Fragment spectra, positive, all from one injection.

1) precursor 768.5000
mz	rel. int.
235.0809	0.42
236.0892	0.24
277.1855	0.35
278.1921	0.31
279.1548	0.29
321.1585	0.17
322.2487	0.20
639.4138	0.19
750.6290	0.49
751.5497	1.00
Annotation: Ion formula probably C38H72NO14+. The selected precursor is its M+2 isotope peak. Observed at 920 s.

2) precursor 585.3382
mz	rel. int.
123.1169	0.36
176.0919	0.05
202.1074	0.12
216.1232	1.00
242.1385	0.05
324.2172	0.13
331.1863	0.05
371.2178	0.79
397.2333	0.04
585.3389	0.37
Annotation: Ranked ion formulas (unconfirmed): C29H49N2O10+ (score 0.10, explains 100%). By mass alone: 123.1169 C9H15+. Observed at 896 s.

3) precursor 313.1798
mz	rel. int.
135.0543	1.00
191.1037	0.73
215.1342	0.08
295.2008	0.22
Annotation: The ion is C20H25O3+. This scan alone may not settle the call. Some main peaks are unassigned, so the spectrum may be mixed. Observed at 877 s.

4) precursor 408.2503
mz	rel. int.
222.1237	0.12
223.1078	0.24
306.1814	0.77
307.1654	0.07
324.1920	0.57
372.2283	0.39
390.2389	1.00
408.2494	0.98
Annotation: Ion formula probably C21H34N3O5+. Estimated probability 0.83. Observed at 880 s.
Peak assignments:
222.1237 = C11H16N3O2+
223.1078 = C11H15N2O3+
306.1814 = C16H24N3O3+
307.1654 = C16H23N2O4+
324.1920 = C16H26N3O4+ loss of C5H8O
372.2283 = C21H30N3O3+ loss of 2 H2O
390.2389 = C21H32N3O4+ loss of H2O
408.2494 = precursor

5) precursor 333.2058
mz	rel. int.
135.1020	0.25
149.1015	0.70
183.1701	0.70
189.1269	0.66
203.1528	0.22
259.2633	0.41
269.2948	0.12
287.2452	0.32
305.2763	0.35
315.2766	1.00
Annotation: The ion is C20H29O4+. This scan alone may not settle the call. Some main peaks are unassigned, so the spectrum may be mixed. Observed at 921 s.

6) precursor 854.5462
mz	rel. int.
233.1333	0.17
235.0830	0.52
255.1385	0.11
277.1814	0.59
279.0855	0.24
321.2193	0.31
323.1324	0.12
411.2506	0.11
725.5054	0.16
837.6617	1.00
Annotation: The ion is C42H80NO16+. This scan alone may not settle the call. Estimated probability 0.97. Observed at 885 s.
Peak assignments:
233.1333 = C18H17+
235.0830 = C12H13NO4+•
255.1385 = C17H19O2+
277.1814 = C17H25O3+
279.0855 = C14H15O6+
321.2193 = C23H29O+
323.1324 = C13H23O9+
411.2506 = C26H35O4+
725.5054 = C37H73O13+

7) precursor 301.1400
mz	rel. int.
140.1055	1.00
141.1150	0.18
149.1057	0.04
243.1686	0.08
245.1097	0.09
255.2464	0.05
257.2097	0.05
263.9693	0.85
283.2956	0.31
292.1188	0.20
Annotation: Ion formula probably C16H22NaO4+. This scan alone may not settle the call. Some main peaks are unassigned, so the spectrum may be mixed. Observed at 888 s.

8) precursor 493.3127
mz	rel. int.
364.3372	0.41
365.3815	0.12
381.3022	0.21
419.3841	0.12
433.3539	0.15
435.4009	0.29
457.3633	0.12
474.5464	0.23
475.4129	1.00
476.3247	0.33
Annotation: The ion is C26H46NaO7+. Another ion of the same compound would help confirm this. Observed at 902 s.

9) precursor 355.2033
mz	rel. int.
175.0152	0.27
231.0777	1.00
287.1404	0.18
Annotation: Ion formula probably C19H32O4P+. Estimated probability 0.61. Observed at 915 s.
Peak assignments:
175.0152 = C6H8O4P+
231.0777 = C10H16O4P+
287.1404 = C14H24O4P+ loss of C5H8

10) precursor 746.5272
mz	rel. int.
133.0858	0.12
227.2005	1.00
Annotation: Tentatively CCCCCCCCCCCC(=O)OCCOCCOCCOCCOCCOCCOCCOCCOCCOCCOCCOCCO or a related isomer (C36H72O14, [M+NH4]+). Class: Fatty Acyls. Estimated probability 0.51. Observed at 913 s.
Chance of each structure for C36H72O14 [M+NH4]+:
CCCCCCCCCCCC(=O)OCCOCCOCCOCCOCCOCCOCCOCCOCCOCCOCCOCCO 0.51
not listed 0.49
Peak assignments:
133.0858 = C6H13O3+
227.2005 = C14H27O2+

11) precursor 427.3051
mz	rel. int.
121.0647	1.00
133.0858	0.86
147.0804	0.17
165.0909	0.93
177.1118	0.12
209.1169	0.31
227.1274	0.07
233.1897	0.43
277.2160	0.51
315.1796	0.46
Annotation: [M+H]+ of C24H42O6; best candidate, uncertain: CC(C)(C)CC(C)(C)c1ccc(OCCOCCOCCOCCOCCO)cc1. Class: Benzene and substituted derivatives. Estimated probability 0.69. Observed at 915 s.
Chance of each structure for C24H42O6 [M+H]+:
CC(C)(C)CC(C)(C)c1ccc(OCCOCCOCCOCCOCCO)cc1 0.69
CCCCCC(C)(C)c1ccc(OCCOCCOCCOCCOCCO)cc1 0.04
not listed 0.27
Peak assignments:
121.0647 = C8H9O+
147.0804 = C10H11O+
165.0909 = C10H13O2+
209.1169 = C12H17O3+
227.1274 = C12H19O4+
233.1897 = C16H25O+
277.2160 = C18H29O2+
315.1796 = C16H27O6+

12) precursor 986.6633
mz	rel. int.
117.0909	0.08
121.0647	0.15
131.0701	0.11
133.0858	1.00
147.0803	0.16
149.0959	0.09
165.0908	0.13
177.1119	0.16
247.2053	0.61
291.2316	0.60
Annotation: [M+NH4]+ of C49H92O18; best candidate, uncertain: CCCCCCCCCc1ccc(OCCOCCOCCOCCOCCOCCOCCOCCOCCOCCOCCOCCOCCOCCOCCOCCOCCO)cc1. Estimated probability 0.60. Observed at 911 s.
Chance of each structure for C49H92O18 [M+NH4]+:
CCCCCCCCCc1ccc(OCCOCCOCCOCCOCCOCCOCCOCCOCCOCCOCCOCCOCCOCCOCCOCCOCCO)cc1 0.60
not listed 0.40
Peak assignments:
117.0909 = C6H13O2+
121.0647 = C8H9O+
131.0701 = C6H11O3+
133.0858 = C6H13O3+
147.0803 = C10H11O+
149.0959 = C10H13O+
165.0908 = C10H13O2+
177.1119 = C8H17O4+
247.2053 = C17H27O+
291.2316 = C19H31O2+

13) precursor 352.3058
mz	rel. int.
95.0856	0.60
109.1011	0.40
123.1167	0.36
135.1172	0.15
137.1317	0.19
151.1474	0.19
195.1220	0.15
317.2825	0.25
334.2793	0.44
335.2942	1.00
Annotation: Ion formula probably C18H42NO5+. Another ion of the same compound would help confirm this. Estimated probability 0.84. Observed at 923 s.
Peak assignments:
95.0856 = C7H11+
109.1011 = C8H13+
123.1167 = C9H15+
135.1172 = C10H15+
137.1317 = C10H17+
151.1474 = C11H19+
195.1220 = C8H19O5+

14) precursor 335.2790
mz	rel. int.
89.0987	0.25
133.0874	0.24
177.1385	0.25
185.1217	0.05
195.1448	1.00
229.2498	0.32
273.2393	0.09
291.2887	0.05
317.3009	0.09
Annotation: The ion is C18H39O5+. This scan alone may not settle the call. Some main peaks are unassigned, so the spectrum may be mixed. Observed at 923 s.

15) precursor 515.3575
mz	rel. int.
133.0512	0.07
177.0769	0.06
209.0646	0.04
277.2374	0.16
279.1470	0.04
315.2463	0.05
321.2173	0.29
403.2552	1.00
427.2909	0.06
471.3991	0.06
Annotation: The ion is C28H51O8+. This scan alone may not settle the call. Some main peaks are unassigned, so the spectrum may be mixed. Observed at 884 s.

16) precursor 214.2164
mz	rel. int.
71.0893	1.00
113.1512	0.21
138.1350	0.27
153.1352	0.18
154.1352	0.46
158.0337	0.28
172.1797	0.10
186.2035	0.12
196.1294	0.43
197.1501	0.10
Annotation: Ion formula probably C13H28NO+. Some main peaks are unassigned, so the spectrum may be mixed. Observed at 918 s.

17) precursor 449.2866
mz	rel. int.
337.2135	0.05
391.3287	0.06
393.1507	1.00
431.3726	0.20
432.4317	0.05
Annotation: The ion is C24H42NaO6+. Another ion of the same compound would help confirm this. Some main peaks are unassigned, so the spectrum may be mixed. Observed at 916 s.

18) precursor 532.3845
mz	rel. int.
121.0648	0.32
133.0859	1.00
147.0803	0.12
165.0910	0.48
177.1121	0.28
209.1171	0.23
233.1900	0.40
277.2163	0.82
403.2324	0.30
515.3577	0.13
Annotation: [M+NH4]+ of C28H50O8, probably CC(C)(C)CC(C)(C)c1ccc(OCCOCCOCCOCCOCCOCCOCCO)cc1. Class: Benzene and substituted derivatives. Estimated probability 0.74. Observed at 876 s.
Chance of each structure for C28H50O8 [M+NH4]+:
CC(C)(C)CC(C)(C)c1ccc(OCCOCCOCCOCCOCCOCCOCCO)cc1 0.74
not listed 0.26
Peak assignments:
121.0648 = C8H9O+
147.0803 = C10H11O+
165.0910 = C10H13O2+
209.1171 = C12H17O3+
233.1900 = C16H25O+
277.2163 = C18H29O2+
403.2324 = C20H35O8+
515.3577 = C28H51O8+ loss of NH3

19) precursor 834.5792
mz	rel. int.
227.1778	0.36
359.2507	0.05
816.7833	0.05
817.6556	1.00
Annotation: Ion formula probably C40H84NO16+. This scan alone may not settle the call. Some main peaks are unassigned, so the spectrum may be mixed. Observed at 893 s.

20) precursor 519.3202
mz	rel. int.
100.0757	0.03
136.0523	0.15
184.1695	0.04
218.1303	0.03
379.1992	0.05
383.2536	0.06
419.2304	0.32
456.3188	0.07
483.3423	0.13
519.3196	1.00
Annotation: Neutral losses: HCl to 483.3423. Observed at 893 s.

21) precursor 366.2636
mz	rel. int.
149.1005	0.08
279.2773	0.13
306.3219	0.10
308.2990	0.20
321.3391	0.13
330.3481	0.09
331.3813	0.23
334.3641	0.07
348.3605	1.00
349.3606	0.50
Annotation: The ion is C21H36NO4+. This scan alone may not settle the call. Some main peaks are unassigned, so the spectrum may be mixed. Observed at 884 s.

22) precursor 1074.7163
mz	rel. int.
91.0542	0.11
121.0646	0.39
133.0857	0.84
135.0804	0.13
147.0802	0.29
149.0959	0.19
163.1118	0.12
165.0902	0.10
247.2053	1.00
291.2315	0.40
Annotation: Ion formula probably C53H104NO20+. Estimated probability 0.53. Observed at 894 s.
Chance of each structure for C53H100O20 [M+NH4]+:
CCCCCCCCCc1ccc(OCCOCCOCCOCCOCCOCCOCCOCCOCCOCCOCCOCCOCCOCCOCCOCCOCCOCCOCCO)cc1 0.44
not listed 0.56
Peak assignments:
91.0542 = C7H7+
121.0646 = C8H9O+
133.0857 = C6H13O3+
135.0804 = C9H11O+
147.0802 = C10H11O+
149.0959 = C10H13O+
163.1118 = C11H15O+
165.0902 = C10H13O2+
247.2053 = C17H27O+
291.2315 = C19H31O2+

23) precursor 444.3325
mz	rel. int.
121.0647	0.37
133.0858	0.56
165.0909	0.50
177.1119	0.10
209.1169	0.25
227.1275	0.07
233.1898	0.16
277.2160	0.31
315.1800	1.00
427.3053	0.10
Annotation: [M+NH4]+ of C24H42O6, probably CC(C)(C)CC(C)(C)c1ccc(OCCOCCOCCOCCOCCO)cc1. Class: Benzene and substituted derivatives. Estimated probability 0.71. Observed at 909 s.
Chance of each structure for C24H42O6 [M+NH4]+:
CC(C)(C)CC(C)(C)c1ccc(OCCOCCOCCOCCOCCO)cc1 0.71
CCCCCC(C)(C)c1ccc(OCCOCCOCCOCCOCCO)cc1 0.04
not listed 0.25
Peak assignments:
121.0647 = C8H9O+
165.0909 = C10H13O2+
209.1169 = C12H17O3+
227.1275 = C12H19O4+
233.1898 = C16H25O+
315.1800 = C16H27O6+
427.3053 = C24H43O6+ loss of NH3

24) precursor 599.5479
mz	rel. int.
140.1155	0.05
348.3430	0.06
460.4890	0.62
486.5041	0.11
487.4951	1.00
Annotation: The ion is C35H67N8+. This scan alone may not settle the call. Observed at 886 s.

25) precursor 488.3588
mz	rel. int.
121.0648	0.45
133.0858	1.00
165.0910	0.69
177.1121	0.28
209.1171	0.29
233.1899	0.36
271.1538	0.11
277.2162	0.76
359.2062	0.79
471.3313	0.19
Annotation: [M+NH4]+ of C26H46O7, probably CC(C)(C)CC(C)(C)c1ccc(OCCOCCOCCOCCOCCOCCO)cc1. Estimated probability 0.73. Observed at 891 s.
Chance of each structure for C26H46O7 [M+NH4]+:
CC(C)(C)CC(C)(C)c1ccc(OCCOCCOCCOCCOCCOCCO)cc1 0.73
not listed 0.27
Peak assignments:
121.0648 = C8H9O+
165.0910 = C10H13O2+
209.1171 = C12H17O3+
233.1899 = C16H25O+
271.1538 = C14H23O5+
359.2062 = C18H31O7+
471.3313 = C26H47O7+ loss of NH3

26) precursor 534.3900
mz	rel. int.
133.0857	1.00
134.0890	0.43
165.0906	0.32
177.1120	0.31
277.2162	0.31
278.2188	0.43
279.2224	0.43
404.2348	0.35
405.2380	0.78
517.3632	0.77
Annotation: Neutral losses: NH3 to 517.3632. Observed at 900 s.

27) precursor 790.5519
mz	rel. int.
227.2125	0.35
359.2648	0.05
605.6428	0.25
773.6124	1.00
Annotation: Ion formula probably C38H80NO15+. This scan alone may not settle the call. Some main peaks are unassigned, so the spectrum may be mixed. Observed at 902 s.

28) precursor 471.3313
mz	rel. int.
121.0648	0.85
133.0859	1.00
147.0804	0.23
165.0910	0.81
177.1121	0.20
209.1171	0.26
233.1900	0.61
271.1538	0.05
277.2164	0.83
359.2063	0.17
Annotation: [M+H]+ of C26H46O7; best candidate, uncertain: CC(C)(C)CC(C)(C)c1ccc(OCCOCCOCCOCCOCCOCCO)cc1. Class: Benzene and substituted derivatives. Estimated probability 0.67. Observed at 898 s.
Chance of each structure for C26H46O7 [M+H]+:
CC(C)(C)CC(C)(C)c1ccc(OCCOCCOCCOCCOCCOCCO)cc1 0.67
not listed 0.33
Peak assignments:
121.0648 = C8H9O+
147.0804 = C10H11O+
165.0910 = C10H13O2+
209.1171 = C12H17O3+
233.1900 = C16H25O+
271.1538 = C14H23O5+
277.2164 = C18H29O2+
359.2063 = C18H31O7+

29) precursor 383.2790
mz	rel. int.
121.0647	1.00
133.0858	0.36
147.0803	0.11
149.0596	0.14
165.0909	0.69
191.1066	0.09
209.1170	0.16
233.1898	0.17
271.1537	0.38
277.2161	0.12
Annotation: [M+H]+ of C22H38O5, probably Triton X-45(n=4), CC(C)(C)CC(C)(C)c1ccc(OCCOCCOCCOCCO)cc1. Class: Benzene and substituted derivatives. Estimated probability 0.75. Observed at 928 s.
Chance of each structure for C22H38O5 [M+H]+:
Triton X-45(n=4), CC(C)(C)CC(C)(C)c1ccc(OCCOCCOCCOCCO)cc1 0.75
not listed 0.25
Peak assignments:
121.0647 = C8H9O+
147.0803 = C10H11O+
149.0596 = C9H9O2+
165.0909 = C10H13O2+
191.1066 = C12H15O2+
209.1170 = C12H17O3+
233.1898 = C16H25O+
271.1537 = C14H23O5+
277.2161 = C18H29O2+

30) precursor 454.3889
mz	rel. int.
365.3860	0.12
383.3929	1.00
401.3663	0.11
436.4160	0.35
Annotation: Ion formula probably C27H52NO4+. This scan alone may not settle the call. Some main peaks are unassigned, so the spectrum may be mixed. Observed at 907 s.

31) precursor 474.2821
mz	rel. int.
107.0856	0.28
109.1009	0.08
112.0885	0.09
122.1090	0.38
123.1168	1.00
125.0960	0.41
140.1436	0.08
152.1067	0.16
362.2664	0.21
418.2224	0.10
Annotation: Ranked ion formulas (unconfirmed): C25H41NNaO6+ (score 0.10, explains 90%). By mass alone: 140.1436 C9H18N+, 123.1168 C9H15+, 109.1009 C8H13+, 107.0856 C8H11+. Observed at 881 s.

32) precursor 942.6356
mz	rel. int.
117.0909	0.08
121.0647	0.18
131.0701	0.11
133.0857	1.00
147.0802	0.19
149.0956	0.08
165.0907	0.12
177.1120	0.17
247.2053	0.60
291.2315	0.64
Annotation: Tentatively CCCCCCCCCc1ccc(OCCOCCOCCOCCOCCOCCOCCOCCOCCOCCOCCOCCOCCOCCOCCOCCO)cc1 or a related isomer (C47H88O17, [M+NH4]+). Estimated probability 0.51. Observed at 928 s.
Chance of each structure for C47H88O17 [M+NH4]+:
CCCCCCCCCc1ccc(OCCOCCOCCOCCOCCOCCOCCOCCOCCOCCOCCOCCOCCOCCOCCOCCO)cc1 0.19
CCCCCC(C)(CC)c1ccc(OCCOCCOCCOCCOCCOCCOCCOCCOCCOCCOCCOCCOCCOCCOCCOCCO)cc1 0.05
CCCCCCC(C)(C)c1ccc(OCCOCCOCCOCCOCCOCCOCCOCCOCCOCCOCCOCCOCCOCCOCCOCCO)cc1 0.04
CCCC(C)(CC(C)C)c1ccc(OCCOCCOCCOCCOCCOCCOCCOCCOCCOCCOCCOCCOCCOCCOCCOCCO)cc1 0.03
not listed 0.69
Peak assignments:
117.0909 = C6H13O2+
121.0647 = C8H9O+
131.0701 = C6H11O3+
133.0857 = C6H13O3+
147.0802 = C10H11O+
149.0956 = C10H13O+
165.0907 = C10H13O2+
177.1120 = C8H17O4+
247.2053 = C17H27O+
291.2315 = C19H31O2+

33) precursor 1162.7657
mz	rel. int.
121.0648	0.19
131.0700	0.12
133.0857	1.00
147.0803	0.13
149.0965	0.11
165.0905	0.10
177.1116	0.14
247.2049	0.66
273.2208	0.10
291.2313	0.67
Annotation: [M+NH4]+ of C57H108O22, probably CCCCCCCCCc1ccc(OCCOCCOCCOCCOCCOCCOCCOCCOCCOCCOCCOCCOCCOCCOCCOCCOCCOCCOCCOCCOCCO)cc1. Estimated probability 0.72. Observed at 873 s.
Chance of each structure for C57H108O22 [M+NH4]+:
CCCCCCCCCc1ccc(OCCOCCOCCOCCOCCOCCOCCOCCOCCOCCOCCOCCOCCOCCOCCOCCOCCOCCOCCOCCOCCO)cc1 0.72
not listed 0.28
Peak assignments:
121.0648 = C8H9O+
131.0700 = C6H11O3+
133.0857 = C6H13O3+
147.0803 = C10H11O+
149.0965 = C10H13O+
165.0905 = C10H13O2+
177.1116 = C8H17O4+
247.2049 = C17H27O+
273.2208 = C19H29O+
291.2313 = C19H31O2+

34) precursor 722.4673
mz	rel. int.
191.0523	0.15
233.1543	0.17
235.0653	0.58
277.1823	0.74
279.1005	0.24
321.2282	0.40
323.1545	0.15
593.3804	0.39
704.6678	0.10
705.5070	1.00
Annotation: The ion is C36H68NO13+. This scan alone may not settle the call. Estimated probability 0.93. Observed at 927 s.
Peak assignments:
233.1543 = C15H21O2+
277.1823 = C20H23N+•
279.1005 = C18H15O3+
321.2282 = C16H33O6+

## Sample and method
Organism: Homo sapiens
MS platform: LTQ Orbitrap Velos
Study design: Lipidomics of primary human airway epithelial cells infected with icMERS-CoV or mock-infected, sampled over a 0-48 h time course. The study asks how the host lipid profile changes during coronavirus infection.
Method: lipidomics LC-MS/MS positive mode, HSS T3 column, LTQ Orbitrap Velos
Treatment: mock infection
Time: 36 h
Material: primary human airway epithelial cells
Project: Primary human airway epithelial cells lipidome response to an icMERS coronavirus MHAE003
